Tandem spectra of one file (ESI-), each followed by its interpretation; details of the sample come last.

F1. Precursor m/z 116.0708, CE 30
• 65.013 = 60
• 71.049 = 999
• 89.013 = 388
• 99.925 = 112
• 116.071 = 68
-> Precursor loses CH3NO to 71.049. Likely formula C5H11NO2 ([M-H]-, ion C5H10NO2-). Confidence 0.83. The spectrum may be mixed. RT = 161 s

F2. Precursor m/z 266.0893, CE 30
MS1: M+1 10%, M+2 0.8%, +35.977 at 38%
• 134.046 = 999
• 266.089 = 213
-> Precursor loses C5H8O4 to 134.046. Tentatively Adenosine, Nc1ncnc2c1ncn2C1OC(CO)C(O)C1O (C10H13N5O4, [M-H]-). This ion alone may not settle the call. Confidence 0.67. RT = 143 s

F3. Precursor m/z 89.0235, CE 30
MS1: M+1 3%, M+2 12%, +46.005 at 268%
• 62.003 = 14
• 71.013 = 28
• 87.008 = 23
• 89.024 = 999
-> Precursor loses H2O to 71.013. Likely formula C3H6O3 ([M-H]-, ion C3H5O3-). RT = 164 s

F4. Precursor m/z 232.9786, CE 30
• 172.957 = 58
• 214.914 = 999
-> Reads as inorganic or metal-containing ion. Confidence 0.80. The spectrum may be mixed. RT = 136 s

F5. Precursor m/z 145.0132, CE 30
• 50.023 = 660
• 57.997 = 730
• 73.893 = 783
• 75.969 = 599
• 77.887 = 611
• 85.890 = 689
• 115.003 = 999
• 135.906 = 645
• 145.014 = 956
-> Reads as inorganic or metal-containing ion. Confidence 0.65. The spectrum may be mixed. RT = 169 s

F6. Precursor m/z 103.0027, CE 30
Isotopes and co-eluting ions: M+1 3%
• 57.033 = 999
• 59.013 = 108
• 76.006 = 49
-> Precursor loses CO2 to 59.013. No confident formula. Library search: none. RT = 181 s

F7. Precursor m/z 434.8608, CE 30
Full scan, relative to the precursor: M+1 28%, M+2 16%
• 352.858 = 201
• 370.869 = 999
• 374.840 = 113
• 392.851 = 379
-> Reads as inorganic or metal-containing ion. Confidence 0.80. RT = 138 s

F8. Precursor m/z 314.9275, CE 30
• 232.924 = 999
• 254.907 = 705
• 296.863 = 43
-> Reads as inorganic or metal-containing ion. Confidence 0.80. RT = 138 s

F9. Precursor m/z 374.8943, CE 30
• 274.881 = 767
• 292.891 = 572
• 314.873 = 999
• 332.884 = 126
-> Reads as inorganic or metal-containing ion. Confidence 0.80. RT = 139 s

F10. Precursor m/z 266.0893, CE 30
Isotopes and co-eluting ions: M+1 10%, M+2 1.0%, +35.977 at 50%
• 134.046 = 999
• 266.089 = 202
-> Precursor loses C5H8O4 to 134.046. Tentatively Adenosine, Nc1ncnc2c1ncn2C1OC(CO)C(O)C1O (C10H13N5O4, [M-H]-). Likely class: Purine nucleosides. This ion alone may not settle the call. Confidence 0.67. RT = 136 s

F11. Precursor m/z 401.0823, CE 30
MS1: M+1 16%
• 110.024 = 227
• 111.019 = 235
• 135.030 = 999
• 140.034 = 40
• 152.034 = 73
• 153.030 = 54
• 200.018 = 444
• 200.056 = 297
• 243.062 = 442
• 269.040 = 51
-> No confident formula. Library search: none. RT = 192 s

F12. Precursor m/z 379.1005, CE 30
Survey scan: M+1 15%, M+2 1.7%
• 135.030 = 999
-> No confident formula. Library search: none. RT = 191 s

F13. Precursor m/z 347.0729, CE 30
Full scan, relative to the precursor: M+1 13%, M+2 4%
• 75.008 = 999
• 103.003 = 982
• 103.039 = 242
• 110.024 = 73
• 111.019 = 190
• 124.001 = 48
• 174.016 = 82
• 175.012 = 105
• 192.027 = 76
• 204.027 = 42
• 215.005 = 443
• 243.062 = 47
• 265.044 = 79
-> No confident formula. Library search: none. RT = 184 s

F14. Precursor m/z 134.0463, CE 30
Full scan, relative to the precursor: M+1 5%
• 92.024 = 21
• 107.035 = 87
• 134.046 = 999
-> Reads as inorganic or metal-containing ion. This scan alone may not settle the call. Confidence 0.78. RT = 143 s

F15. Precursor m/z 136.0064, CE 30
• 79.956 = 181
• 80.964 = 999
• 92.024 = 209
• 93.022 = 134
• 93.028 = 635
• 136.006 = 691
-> Reads as inorganic or metal-containing ion. Confidence 0.80. The spectrum may be mixed. RT = 169 s

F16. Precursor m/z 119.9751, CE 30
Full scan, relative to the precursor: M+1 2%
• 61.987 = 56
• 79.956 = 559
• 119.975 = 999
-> Tentative composition C2H2NO3S-. Confidence 0.84. RT = 174 s

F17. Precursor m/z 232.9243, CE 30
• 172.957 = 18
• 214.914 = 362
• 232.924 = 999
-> Reads as inorganic or metal-containing ion. Confidence 0.80. RT = 135 s

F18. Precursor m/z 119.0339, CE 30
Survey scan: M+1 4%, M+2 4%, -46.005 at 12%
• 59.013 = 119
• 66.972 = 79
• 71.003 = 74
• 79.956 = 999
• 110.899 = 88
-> Precursor loses C2H4O2 to 59.013. No confident formula. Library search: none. RT = 184 s

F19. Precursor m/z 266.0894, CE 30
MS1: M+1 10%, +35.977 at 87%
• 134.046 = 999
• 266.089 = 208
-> Precursor loses C5H8O4 to 134.046. Tentatively Adenosine, Nc1ncnc2c1ncn2C1OC(CO)C(O)C1O (C10H13N5O4, [M-H]-). Likely class: Purine nucleosides. This ion alone may not settle the call. Confidence 0.67. RT = 151 s

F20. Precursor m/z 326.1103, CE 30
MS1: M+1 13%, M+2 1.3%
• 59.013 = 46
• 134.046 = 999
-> Fragments: 134.046 C5H4N5-, 59.013 C2H3O2-. [M+CH3COO]- of C10H13N5O4, probably Adenosine, Nc1ncnc2c1ncn2C1OC(CO)C(O)C1O. Likely class: Purine nucleosides. Confidence 0.72. RT = 144 s.
Ranked candidates for C10H13N5O4 [M+CH3COO]-: Adenosine, Nc1ncnc2c1ncn2C1OC(CO)C(O)C1O, p=0.72; something else, p=0.28

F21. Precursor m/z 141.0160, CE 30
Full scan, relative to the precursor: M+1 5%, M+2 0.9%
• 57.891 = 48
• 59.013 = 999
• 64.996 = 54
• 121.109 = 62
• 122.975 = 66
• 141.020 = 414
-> Tentative composition C4H6NaO4-. This ion alone may not settle the call. Confidence 0.54. RT = 166 s

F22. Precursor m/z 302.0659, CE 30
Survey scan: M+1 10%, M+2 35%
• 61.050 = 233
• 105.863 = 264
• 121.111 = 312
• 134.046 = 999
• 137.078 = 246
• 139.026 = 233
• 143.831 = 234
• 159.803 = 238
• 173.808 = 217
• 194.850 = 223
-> Fragment formulas: 139.026 C4H3N4O2-, 134.046 C5H4N5-. Tentatively Adenosine, Nc1ncnc2c1ncn2C1OC(CO)C(O)C1O (C10H13N5O4, [M+Cl]-). Much of the strong signal is not assigned to this ion. RT = 151 s

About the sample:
Organism: Mus musculus
MS platform: Thermo Q Exactive HF-X Orbitrap
Preparation in this study: Liver cryo-homogenized, 30 mg extracted with acetonitrile/methanol/water (4/4/2), dried; HILIC (ZIC-HILIC) LC-MS on Q Exactive HF-X, positive and negative modes.
Genotype: wild type
Treatment: fed (control)
Material: Liver
Extract: acetonitrile/methanol/water 4/4/2
Method: HILIC negative mode
Dataset: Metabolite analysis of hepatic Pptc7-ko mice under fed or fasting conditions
